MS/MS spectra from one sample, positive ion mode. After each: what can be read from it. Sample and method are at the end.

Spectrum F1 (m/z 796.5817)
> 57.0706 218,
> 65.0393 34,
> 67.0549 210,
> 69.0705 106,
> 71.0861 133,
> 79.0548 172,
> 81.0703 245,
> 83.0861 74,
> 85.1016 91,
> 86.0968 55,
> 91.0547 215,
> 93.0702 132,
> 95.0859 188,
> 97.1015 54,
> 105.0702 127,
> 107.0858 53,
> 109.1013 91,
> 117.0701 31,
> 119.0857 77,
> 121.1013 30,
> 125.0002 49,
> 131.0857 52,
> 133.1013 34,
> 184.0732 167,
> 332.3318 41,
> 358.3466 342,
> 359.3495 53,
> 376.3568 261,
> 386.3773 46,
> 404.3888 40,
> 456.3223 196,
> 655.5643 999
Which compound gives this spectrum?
Neutral losses: C2H8NO4P to 655.5643. Peaks explained: 376.3568 C25H46NO+, 358.3466 C25H44N+. Ion formula probably C45H83NO8P+. Confidence 0.87. Retention 260 s.

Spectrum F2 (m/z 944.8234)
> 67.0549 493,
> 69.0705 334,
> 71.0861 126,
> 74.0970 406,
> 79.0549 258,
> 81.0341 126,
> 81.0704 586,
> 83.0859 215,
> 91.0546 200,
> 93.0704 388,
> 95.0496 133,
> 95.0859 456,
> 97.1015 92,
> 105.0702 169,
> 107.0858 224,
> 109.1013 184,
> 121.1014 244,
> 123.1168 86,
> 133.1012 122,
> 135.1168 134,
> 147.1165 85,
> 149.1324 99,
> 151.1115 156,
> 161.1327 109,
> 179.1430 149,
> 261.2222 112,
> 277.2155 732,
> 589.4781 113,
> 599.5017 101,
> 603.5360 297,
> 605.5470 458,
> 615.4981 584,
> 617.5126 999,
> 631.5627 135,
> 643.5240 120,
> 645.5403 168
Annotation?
Fragments with one fitting formula: 95.0859 C7H11+, 93.0704 C7H9+, 81.0704 C6H9+, 74.0970 C4H12N+, 67.0549 C5H7+. Retention 263 s.

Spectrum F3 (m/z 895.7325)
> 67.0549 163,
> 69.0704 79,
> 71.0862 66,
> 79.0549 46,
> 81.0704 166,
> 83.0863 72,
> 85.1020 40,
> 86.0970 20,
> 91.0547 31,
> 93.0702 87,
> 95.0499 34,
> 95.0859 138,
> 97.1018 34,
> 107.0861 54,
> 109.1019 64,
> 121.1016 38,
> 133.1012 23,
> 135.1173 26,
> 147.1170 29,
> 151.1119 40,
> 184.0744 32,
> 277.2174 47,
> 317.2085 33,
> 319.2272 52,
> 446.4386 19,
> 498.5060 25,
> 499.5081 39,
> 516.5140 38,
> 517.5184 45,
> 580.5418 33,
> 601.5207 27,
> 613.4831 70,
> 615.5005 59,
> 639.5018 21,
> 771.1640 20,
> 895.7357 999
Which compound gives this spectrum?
Fragments with one fitting formula: 95.0859 C7H11+, 93.0702 C7H9+, 81.0704 C6H9+, 69.0704 C5H9+, 67.0549 C5H7+. Retention 263 s.

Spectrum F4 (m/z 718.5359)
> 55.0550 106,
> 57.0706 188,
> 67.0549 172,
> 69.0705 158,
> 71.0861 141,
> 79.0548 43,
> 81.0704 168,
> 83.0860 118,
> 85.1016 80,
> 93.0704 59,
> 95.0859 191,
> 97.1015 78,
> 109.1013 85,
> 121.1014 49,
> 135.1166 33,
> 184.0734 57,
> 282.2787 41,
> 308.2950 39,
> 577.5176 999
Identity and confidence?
Neutral losses: C2H8NO4P to 577.5176. Main product ions: 95.0859 C7H11+, 81.0704 C6H9+, 67.0549 C5H7+, 57.0706 C4H9+. The ion is C39H77NO8P+. Class: Glycerophospholipids. Confidence 1.00. Retention 260 s.

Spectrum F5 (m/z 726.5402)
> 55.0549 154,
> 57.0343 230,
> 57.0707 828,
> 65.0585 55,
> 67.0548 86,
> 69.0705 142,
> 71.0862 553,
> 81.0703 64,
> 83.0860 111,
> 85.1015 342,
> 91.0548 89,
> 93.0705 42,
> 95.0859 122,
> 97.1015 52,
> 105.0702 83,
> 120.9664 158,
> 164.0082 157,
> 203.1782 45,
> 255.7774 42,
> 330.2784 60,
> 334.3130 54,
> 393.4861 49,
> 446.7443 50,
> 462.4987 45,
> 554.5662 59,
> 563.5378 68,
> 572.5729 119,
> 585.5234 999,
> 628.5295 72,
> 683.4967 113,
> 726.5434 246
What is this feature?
Neutral losses: C2H8NO4P to 585.5234. Likely the lipid PE O-34:1 (C39H78NO7P, [M+Na]+). This ion alone may not settle the call. Confidence 0.83. Retention 252 s.

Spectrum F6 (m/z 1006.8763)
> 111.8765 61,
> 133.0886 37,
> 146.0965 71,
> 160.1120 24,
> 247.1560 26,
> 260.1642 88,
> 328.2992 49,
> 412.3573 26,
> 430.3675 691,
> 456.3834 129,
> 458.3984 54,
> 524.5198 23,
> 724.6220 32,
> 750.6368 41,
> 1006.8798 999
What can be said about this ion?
Main product ions: 456.3834 C30H50NO2+, 430.3675 C28H48NO2+. Ion formula probably C65H116NO6+. Confidence 0.65. Retention 264 s.

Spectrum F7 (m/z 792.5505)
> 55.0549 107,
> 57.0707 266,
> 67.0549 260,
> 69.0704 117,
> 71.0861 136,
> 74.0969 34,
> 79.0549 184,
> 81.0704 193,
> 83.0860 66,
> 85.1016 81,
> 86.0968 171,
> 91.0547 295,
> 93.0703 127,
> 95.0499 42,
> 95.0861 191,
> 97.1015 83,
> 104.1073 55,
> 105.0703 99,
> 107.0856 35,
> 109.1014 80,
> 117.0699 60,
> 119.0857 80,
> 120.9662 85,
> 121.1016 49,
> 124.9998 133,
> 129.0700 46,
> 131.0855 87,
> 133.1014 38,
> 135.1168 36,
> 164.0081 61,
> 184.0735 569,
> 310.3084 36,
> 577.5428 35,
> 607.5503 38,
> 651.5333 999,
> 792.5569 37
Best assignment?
Neutral losses: C2H8NO4P to 651.5333. Fragments: 184.0735 C5H15NO4P+, 91.0547 C7H7+. Ion formula probably C45H79NO8P+. Confidence 0.85. Retention 267 s.

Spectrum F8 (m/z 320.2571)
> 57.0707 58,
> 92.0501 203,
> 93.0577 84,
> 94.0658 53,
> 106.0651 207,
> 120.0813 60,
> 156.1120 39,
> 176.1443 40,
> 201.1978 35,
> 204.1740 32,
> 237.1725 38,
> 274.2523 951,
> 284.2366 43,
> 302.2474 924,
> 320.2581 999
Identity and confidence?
Neutral losses: H2O to 302.2474, CH2O2 to 274.2523. Fragment formulas: 302.2474 C20H32NO+, 106.0651 C7H8N+, 92.0501 C6H6N+. Likely formula C20H33NO2 ([M+H]+, ion C20H34NO2+). Confidence 0.98. Retention 259 s.

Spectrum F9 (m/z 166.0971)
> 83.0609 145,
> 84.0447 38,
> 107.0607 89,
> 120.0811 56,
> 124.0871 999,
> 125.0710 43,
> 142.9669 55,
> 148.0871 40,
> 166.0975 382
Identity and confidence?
Neutral losses: C2H2O to 124.0871. Fragments: 124.0871 C6H10N3+, 83.0609 C4H7N2+. Likely formula C8H11N3O ([M+H]+, ion C8H12N3O+). Confidence 0.85. Retention 254 s.

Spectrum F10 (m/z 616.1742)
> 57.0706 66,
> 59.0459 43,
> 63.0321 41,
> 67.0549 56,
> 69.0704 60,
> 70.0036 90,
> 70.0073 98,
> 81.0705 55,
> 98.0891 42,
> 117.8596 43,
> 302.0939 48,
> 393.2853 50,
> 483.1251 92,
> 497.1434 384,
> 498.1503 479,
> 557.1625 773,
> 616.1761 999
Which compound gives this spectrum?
Fragments with one fitting formula: 81.0705 C6H9+, 69.0704 C5H9+, 67.0549 C5H7+, 57.0706 C4H9+. Formula candidates: C22H35ClN3O15+ (78% of fragment height). Retention 250 s.

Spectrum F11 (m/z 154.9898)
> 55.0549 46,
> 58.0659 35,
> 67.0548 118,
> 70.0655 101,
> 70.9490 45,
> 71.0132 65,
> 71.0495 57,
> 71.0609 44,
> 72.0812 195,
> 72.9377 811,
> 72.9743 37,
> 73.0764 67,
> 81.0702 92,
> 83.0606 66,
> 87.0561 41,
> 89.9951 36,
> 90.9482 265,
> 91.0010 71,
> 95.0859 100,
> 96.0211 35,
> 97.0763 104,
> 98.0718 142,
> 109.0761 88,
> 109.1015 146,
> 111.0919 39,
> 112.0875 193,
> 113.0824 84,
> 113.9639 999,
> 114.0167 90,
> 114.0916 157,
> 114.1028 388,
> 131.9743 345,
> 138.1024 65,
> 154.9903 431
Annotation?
Reads as iron adduct ion (FeC4H7N2O+). Confidence 0.93. Retention 265 s.

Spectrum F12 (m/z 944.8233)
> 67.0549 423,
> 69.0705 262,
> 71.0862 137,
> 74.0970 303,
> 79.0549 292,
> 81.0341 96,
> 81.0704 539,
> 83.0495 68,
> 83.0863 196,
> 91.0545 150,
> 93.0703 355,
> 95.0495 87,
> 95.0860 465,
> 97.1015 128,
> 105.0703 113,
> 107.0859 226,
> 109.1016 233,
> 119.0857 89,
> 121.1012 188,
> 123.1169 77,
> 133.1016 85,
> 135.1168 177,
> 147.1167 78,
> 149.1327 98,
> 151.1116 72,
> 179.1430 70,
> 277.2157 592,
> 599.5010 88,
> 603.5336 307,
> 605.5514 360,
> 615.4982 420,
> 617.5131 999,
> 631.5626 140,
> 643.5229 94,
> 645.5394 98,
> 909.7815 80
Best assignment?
Fragments with one fitting formula: 95.0860 C7H11+, 93.0703 C7H9+, 81.0704 C6H9+, 74.0970 C4H12N+, 67.0549 C5H7+. Retention 252 s.

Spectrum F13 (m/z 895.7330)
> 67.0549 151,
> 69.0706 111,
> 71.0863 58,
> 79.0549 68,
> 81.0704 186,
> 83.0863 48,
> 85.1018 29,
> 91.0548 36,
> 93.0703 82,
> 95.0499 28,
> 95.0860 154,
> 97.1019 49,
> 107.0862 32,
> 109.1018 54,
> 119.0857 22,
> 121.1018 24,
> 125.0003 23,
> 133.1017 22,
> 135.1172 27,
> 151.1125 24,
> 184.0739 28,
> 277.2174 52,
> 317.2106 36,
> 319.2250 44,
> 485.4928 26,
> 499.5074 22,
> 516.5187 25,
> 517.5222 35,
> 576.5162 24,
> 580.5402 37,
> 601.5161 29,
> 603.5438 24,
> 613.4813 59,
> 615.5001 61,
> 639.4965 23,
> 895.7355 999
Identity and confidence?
Main product ions: 95.0860 C7H11+, 93.0703 C7H9+, 81.0704 C6H9+, 79.0549 C6H7+, 69.0706 C5H9+, 67.0549 C5H7+. Ion formula probably C55H100NaO7+. Retention 252 s.

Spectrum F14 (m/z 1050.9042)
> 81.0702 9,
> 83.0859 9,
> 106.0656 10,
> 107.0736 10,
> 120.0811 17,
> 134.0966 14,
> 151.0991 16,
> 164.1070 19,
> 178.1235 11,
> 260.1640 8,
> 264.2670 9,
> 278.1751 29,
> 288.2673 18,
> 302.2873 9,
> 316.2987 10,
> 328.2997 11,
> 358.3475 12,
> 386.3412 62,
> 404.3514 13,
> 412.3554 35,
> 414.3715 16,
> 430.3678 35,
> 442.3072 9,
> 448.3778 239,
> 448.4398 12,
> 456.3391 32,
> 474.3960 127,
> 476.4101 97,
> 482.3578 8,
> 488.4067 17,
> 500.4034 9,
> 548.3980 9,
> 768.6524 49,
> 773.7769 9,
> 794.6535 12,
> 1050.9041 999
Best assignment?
Fragments with one fitting formula: 134.0966 C9H12N+, 120.0811 C8H10N+. Retention 263 s.

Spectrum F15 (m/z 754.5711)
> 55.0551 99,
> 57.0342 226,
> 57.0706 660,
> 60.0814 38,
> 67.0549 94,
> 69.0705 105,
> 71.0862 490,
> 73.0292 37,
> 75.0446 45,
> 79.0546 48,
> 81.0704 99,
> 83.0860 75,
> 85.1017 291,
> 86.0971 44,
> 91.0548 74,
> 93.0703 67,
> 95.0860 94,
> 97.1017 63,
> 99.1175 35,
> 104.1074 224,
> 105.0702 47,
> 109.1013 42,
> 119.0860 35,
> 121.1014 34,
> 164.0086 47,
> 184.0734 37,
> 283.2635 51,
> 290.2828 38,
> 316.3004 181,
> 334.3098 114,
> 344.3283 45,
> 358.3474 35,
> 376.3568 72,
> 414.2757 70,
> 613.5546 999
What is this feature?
Neutral losses: C2H8NO4P to 613.5546. Assigned ions: 613.5546 C41H73O3+, 104.1074 C5H14NO+, 85.1017 C6H13+, 71.0862 C5H11+, 57.0706 C4H9+, 57.0342 C3H5O+. Likely formula C43H80NO7P ([M+H]+, ion C43H81NO7P+). Class: Glycerophospholipids. Confidence 0.80. Retention 256 s.

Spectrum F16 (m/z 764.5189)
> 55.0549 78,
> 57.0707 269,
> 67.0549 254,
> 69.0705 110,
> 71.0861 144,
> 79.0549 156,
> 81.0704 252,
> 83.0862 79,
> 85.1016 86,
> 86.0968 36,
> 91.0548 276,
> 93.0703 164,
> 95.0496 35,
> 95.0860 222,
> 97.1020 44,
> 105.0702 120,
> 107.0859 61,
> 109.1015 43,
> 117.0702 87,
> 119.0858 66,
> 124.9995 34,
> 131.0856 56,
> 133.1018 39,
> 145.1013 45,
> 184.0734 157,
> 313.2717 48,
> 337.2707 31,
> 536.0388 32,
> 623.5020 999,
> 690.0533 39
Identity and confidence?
Neutral losses: C2H8NO4P to 623.5020. Assigned ions: 91.0548 C7H7+, 57.0707 C4H9+. The ion is C43H75NO8P+. Confidence 1.00. Retention 263 s.

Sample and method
Instrument: Q Exactive Plus
Run type: pooled QC
Method: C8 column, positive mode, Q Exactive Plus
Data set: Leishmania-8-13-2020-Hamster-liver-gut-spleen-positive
